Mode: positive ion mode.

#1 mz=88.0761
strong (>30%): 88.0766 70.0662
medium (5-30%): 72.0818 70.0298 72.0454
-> Low-mass fragments fit 72.0818 C4H10N+, 72.0454 C3H6NO+, 70.0662 C4H8N+. Often a marker: 70.0662 (proline immonium); isomers are possible. tR 12.9 min.

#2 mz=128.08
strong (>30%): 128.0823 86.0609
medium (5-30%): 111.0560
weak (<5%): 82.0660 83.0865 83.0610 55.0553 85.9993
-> Not annotated. tR 13.0 min.

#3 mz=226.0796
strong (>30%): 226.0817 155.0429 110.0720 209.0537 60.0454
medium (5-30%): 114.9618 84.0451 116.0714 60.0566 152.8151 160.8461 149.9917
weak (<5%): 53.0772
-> Low-mass fragments fit 116.0714 C5H10NO2+, 84.0451 C4H6NO+, 60.0454 C2H6NO+. tR 13.0 min.

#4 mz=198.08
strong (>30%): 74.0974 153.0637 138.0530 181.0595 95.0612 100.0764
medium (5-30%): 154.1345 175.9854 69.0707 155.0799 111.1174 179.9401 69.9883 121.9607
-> Low-mass fragments fit 95.0612 C5H7N2+, 74.0974 C4H12N+, 69.0707 C5H9+. tR 13.0 min.

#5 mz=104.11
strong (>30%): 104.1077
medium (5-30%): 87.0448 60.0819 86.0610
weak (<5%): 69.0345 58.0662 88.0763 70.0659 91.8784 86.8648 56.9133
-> Low-mass fragments fit 60.0819 C3H10N+, 58.0662 C3H8N+. tR 13.0 min.

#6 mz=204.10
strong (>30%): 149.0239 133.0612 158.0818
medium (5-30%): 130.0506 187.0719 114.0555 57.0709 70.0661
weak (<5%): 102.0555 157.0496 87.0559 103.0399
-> Low-mass fragments fit 130.0506 C5H8NO3+, 114.0555 C5H8NO2+, 70.0661 C4H8N+, 57.0709 C4H9+. tR 13.1 min.

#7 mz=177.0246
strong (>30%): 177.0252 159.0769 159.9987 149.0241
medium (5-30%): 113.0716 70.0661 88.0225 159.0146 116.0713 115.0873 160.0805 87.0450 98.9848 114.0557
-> Low-mass fragments fit 87.0450 C4H7O2+. tR 13.1 min.

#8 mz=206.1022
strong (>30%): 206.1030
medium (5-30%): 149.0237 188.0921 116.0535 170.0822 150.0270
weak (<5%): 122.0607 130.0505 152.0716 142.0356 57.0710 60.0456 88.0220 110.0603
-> Low-mass fragments fit 130.0505 C5H8NO3+, 57.0710 C4H9+. tR 13.1 min.

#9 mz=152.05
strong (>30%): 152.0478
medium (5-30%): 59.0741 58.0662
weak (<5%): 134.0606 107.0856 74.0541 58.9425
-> Low-mass fragments fit 58.0662 C3H8N+. tR 13.2 min.

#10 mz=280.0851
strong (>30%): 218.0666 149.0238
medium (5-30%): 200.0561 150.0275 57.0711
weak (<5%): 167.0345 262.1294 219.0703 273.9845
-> Unassigned. tR 13.2 min.

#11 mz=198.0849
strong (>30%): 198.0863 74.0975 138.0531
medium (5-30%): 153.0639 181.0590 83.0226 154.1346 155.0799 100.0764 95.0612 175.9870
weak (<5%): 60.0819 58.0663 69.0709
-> Low-mass fragments fit 100.0764 C5H10NO+, 74.0975 C4H12N+, 60.0819 C3H10N+. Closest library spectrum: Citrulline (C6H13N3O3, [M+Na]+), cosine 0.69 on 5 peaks; too weak to name it. tR 13.2 min.

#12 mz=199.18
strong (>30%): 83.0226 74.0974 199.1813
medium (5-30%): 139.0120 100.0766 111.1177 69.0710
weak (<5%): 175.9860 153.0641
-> Low-mass fragments fit 111.1177 C8H15+, 100.0766 C5H10NO+, 74.0974 C4H12N+, 69.0710 C5H9+. tR 13.2 min.

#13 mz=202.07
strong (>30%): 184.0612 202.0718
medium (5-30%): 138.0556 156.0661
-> Low-mass fragments fit 138.0556 C7H8NO2+. tR 13.3 min.

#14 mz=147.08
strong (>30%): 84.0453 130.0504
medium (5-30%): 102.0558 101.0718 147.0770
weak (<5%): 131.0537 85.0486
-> Unknown. tR 13.3 min.

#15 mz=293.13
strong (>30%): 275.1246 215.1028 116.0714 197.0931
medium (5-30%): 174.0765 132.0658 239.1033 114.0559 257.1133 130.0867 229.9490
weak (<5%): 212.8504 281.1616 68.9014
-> Low-mass fragments fit 132.0658 C5H10NO3+, 116.0714 C5H10NO2+, 114.0559 C5H8NO2+. tR 13.3 min.

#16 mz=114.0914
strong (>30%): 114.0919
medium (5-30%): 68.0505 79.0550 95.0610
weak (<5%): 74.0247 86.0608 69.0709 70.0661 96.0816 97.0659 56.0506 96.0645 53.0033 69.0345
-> Low-mass fragments fit 97.0659 C6H9O+, 96.0816 C6H10N+, 86.0608 C4H8NO+, 70.0661 C4H8N+, 69.0709 C5H9+, 69.0345 C4H5O+, 68.0505 C4H6N+. Often a marker: 70.0661 (proline immonium); isomers are possible. tR 13.4 min.

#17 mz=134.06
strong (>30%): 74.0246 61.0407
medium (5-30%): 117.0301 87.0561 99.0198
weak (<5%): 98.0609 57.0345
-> No confident match or formula. tR 13.5 min.

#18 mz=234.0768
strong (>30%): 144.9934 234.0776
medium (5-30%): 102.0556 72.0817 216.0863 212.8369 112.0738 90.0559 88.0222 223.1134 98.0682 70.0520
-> Low-mass fragments fit 102.0556 C4H8NO2+. tR 13.5 min.

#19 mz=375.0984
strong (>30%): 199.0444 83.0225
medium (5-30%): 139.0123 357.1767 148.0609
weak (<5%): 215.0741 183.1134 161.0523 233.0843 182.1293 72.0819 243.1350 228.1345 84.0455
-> No confident match or formula. tR 13.5 min.

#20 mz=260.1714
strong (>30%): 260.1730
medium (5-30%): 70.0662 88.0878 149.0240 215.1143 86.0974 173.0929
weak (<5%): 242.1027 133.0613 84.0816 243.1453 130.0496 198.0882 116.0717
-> Low-mass fragments fit 173.0929 C7H13N2O3+, 88.0878 C3H10N3+. tR 13.5 min.

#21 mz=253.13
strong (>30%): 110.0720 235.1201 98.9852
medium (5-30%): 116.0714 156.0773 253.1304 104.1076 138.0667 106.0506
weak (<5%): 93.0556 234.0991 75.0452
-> Low-mass fragments fit 156.0773 C6H10N3O2+, 138.0667 C6H8N3O+, 116.0714 C5H10NO2+, 106.0506 C3H8NO3+, 104.1076 C5H14NO+. Often a marker: 104.1076 (choline); isomers are possible. tR 13.5 min.

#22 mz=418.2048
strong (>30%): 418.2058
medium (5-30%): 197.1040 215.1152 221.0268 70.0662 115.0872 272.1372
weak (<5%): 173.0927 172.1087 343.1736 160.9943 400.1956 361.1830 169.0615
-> Low-mass fragments fit 173.0927 C7H13N2O3+, 169.0615 C7H9N2O3+, 115.0872 C5H11N2O+, 70.0662 C4H8N+. Often a marker: 70.0662 (proline immonium); isomers are possible. tR 13.6 min.

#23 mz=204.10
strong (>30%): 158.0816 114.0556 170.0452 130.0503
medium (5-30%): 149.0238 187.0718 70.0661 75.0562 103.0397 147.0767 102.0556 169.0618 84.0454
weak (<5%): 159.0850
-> Low-mass fragments fit 147.0767 C5H11N2O3+, 130.0503 C5H8NO3+, 114.0556 C5H8NO2+, 103.0397 C4H7O3+, 102.0556 C4H8NO2+, 84.0454 C4H6NO+, 75.0562 C2H7N2O+, 70.0661 C4H8N+. Often a marker: 70.0661 (proline immonium); isomers are possible. tR 13.6 min.

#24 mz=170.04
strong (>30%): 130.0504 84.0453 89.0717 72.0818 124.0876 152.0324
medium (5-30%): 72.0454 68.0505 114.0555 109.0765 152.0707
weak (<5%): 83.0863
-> Low-mass fragments fit 84.0453 C4H6NO+, 68.0505 C4H6N+. Often a marker: 84.0453 (glutamate or glutamine fragment); isomers are possible. tR 13.6 min.

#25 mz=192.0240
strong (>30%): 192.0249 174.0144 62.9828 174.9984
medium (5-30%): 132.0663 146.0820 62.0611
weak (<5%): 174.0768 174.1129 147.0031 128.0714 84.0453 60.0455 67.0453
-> Unassigned. tR 13.6 min.

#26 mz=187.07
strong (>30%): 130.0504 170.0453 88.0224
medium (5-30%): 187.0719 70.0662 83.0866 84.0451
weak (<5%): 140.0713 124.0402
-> Low-mass fragments fit 130.0504 C5H8NO3+. tR 13.6 min.

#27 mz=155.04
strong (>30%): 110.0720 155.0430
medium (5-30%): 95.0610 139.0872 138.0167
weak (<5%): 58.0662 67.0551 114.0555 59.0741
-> Low-mass fragments fit 95.0610 C5H7N2+. tR 13.6 min.

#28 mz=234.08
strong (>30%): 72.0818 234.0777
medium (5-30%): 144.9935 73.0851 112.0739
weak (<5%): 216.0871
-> Low-mass fragments fit 72.0818 C4H10N+. tR 13.6 min.

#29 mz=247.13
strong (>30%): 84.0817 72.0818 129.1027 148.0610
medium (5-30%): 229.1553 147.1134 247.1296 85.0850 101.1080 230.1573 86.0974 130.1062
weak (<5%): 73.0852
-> Low-mass fragments fit 147.1134 C6H15N2O2+, 101.1080 C5H13N2+, 86.0974 C5H12N+, 84.0817 C5H10N+, 72.0818 C4H10N+. Often a marker: 84.0817 (lysine or pipecolate immonium); isomers are possible. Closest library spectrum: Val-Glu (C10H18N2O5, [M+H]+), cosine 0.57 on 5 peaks; too weak to name it. tR 13.6 min.

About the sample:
Acquired on: Q Exactive
Preparation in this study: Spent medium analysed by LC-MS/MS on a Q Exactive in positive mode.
Sample metadata: method: Q Exactive, positive mode, LC-MS/MS; treatment: no bacteria (control); run type: medium control; material: spent medium
Dataset: Avena isolates exudates uptake
Keywords: Avena, isolates, exudates, uptake
Repository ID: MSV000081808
